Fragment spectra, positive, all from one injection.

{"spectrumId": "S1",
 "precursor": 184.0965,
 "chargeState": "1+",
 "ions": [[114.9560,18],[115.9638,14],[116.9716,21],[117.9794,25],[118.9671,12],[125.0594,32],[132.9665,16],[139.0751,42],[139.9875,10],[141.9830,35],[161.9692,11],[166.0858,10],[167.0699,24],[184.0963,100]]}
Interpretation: Composition C9H14NO3+; not identified further. Retention time: 12.1 min.

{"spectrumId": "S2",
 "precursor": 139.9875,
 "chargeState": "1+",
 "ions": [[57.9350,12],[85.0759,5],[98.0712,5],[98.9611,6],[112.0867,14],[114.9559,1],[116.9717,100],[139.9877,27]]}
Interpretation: Reads as inorganic or metal-containing ion. This scan alone may not settle the call. Confidence 0.78. Retention time: 12.1 min.

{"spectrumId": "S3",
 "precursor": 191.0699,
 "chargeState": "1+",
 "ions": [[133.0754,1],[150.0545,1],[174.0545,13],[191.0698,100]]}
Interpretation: Composition C11H11O3+; not identified further. Possibly formed in the source. Retention time: 12.1 min.

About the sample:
Mass spectrometer: Q Exactive
This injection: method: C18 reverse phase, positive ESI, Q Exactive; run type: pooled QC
Study: Chemical and Genetic Fungal Diversity
Tags: LCMS, ALTERNARIA
